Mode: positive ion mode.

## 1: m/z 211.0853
169.076 51 C11H9N2+
170.080 11
183.143 9
192.070 6
193.074 70 C13H9N2+
194.082 7
211.085 999 precursor
[M+H]+ of C13H10N2O, probably 1-acetyl beta carboline, CC(=O)c1nccc2c1[nH]c1ccccc12. Eluted at 258 s.
Ranked candidates for C13H10N2O [M+H]+: 1-acetyl beta carboline, CC(=O)c1nccc2c1[nH]c1ccccc12: 0.71; 1-(3H-benzo[e]benzimidazol-2-yl)ethanone, CC(=O)c1nc2c(ccc3ccccc32)[nH]1: 0.05; not listed: 0.24

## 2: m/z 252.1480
123.092 127 C7H11N2+
124.092 32
130.008 12
130.065 76 C9H8N+
140.066 5
165.121 10
194.123 10
211.156 15
213.750 9
233.193 21
252.147 999 precursor
C16H18N3+; most likely C16H17N3 as [M+H]+. No structure assigned. This scan alone may not settle the call. Eluted at 263 s.

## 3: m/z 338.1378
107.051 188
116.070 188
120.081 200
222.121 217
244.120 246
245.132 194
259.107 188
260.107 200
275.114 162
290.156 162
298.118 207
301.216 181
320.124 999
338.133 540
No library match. Candidate ion formulas, none certain: C20H20NO4+ (67% of fragment height). If right, neutral C20H19NO4, [M+H]+. Assuming C20H20NO4+: fragments: 320.124 C20H18NO3+, 260.107 C18H14NO+, 245.132 C19H17+, 120.081 C8H10N+, 116.070 C5H10NO2+, 107.051 C7H7O+. Eluted at 263 s.

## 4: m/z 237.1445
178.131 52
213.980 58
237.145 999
Ion formula probably C12H22NaO3+. This ion alone may not settle the call. Eluted at 265 s.

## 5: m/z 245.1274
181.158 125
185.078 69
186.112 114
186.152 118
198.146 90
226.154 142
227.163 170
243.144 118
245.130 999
Ion formula probably C14H17N2O2+. This scan alone may not settle the call. Eluted at 266 s.

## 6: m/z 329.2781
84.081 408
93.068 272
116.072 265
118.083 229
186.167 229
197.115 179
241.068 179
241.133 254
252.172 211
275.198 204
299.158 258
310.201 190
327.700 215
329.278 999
Ion formula probably C18H37N2O3+. This scan alone may not settle the call. Some main peaks are unassigned, so the spectrum may be mixed. Eluted at 269 s.

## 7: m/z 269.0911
92.050 154 C6H6N+
147.107 151
168.051 105
195.049 128
208.136 105
223.082 162
241.096 999 C14H13N2O2+
247.162 51
251.064 157
252.210 77
264.997 87
C15H13N2O3+; most likely C15H12N2O3 as [M+H]+. No structure assigned. This scan alone may not settle the call. Eluted at 270 s.

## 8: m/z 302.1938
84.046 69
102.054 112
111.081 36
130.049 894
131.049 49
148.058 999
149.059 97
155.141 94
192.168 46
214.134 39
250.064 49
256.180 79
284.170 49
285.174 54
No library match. Formula: undetermined. By mass alone: 102.054 C4H8NO2+, 84.046 C4H6NO+. Eluted at 272 s.

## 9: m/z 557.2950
130.036 108
159.082 112 C11H11O+
215.144 122 C15H19O+
227.157 124
263.051 138
263.134 307 C9H19N4O5+
295.168 554
326.203 108
360.191 999 C19H26N3O4+
361.188 165
399.213 118
430.271 112 C24H36N3O4+
512.884 112
557.297 155 precursor
C29H41N4O7+; most likely C29H40N4O7 as [M+H]+. No structure assigned. This scan alone may not settle the call. Eluted at 272 s.

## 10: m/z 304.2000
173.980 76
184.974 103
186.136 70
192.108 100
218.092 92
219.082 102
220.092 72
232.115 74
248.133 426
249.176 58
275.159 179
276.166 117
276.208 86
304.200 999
Ion formula probably C17H26N3O2+. This scan alone may not settle the call. Eluted at 281 s.

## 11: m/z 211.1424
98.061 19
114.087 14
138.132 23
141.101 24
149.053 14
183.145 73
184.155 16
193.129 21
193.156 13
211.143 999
Ion formula probably C11H19N2O2+. Eluted at 284 s.

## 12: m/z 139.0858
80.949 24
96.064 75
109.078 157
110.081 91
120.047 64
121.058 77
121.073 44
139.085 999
Composition C7H11N2O+; not identified further. This scan alone may not settle the call. Eluted at 286 s.

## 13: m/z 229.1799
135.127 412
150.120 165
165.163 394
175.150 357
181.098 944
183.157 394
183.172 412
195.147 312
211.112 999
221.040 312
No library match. Formula: undetermined. Losses from the precursor: 3 H2O to 175.150, CH2O2 + H2O to 165.163. Eluted at 289 s.

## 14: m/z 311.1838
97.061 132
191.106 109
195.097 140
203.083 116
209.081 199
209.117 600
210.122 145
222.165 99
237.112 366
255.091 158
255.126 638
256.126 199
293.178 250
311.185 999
Ion formula probably C17H27O5+. This scan alone may not settle the call. Eluted at 292 s.

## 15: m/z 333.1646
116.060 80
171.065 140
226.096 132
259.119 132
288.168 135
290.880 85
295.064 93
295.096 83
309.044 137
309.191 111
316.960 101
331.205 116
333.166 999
Ion formula probably C17H26NaO5+. This ion alone may not settle the call. Eluted at 292 s.

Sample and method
Species: Staphylococcus succinus
Instrument: maXis
Medium: Tryptic Soy Broth
Extract: methanol
Material: bacterial culture supernatant extract
Setting: healthy human skin isolate
Dataset: Staphylococcus healthy skin isolates
